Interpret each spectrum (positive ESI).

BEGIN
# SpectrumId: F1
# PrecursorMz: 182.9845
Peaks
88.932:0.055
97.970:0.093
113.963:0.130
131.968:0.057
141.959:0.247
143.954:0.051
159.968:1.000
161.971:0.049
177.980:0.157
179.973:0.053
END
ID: Likely inorganic or metal-containing ion. Retention 10.0 min.

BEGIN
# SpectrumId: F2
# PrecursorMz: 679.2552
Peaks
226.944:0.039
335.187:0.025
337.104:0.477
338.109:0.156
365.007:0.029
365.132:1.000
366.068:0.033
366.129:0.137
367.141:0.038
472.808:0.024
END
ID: Ranked ion formulas (unconfirmed): C31H44NaO15+, score 0.09. Retention 9.9 min.

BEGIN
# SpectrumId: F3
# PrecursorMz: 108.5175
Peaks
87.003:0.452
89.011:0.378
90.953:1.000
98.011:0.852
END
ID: Likely inorganic or metal-containing ion. A better scan would help confirm this. Retention 10.0 min.

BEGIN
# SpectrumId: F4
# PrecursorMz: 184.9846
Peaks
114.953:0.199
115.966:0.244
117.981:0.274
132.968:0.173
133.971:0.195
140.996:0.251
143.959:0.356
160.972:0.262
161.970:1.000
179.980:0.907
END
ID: Likely inorganic or metal-containing ion. A better scan would help confirm this. Retention 10.0 min.

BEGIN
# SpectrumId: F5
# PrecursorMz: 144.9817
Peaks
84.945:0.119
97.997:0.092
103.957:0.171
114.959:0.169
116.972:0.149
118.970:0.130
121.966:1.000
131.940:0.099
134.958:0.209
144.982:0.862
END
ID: Ion formula probably C5H2N2NaS+. A better scan would help confirm this. Some main peaks are unassigned, so the spectrum may be mixed. Retention 10.0 min.

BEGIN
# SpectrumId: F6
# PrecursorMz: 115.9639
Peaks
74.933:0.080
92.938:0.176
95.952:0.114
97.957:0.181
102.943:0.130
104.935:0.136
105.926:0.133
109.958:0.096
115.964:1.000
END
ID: Likely inorganic or metal-containing ion. A better scan would help confirm this. Retention 10.0 min.

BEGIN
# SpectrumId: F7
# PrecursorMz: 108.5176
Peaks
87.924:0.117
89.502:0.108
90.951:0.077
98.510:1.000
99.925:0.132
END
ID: Likely inorganic or metal-containing ion. A better scan would help confirm this. Retention 10.0 min.

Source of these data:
Mass spectrometer: maXis
Study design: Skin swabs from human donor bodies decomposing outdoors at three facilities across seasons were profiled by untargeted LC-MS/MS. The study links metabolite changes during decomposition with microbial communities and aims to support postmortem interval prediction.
Run type: blank
Method: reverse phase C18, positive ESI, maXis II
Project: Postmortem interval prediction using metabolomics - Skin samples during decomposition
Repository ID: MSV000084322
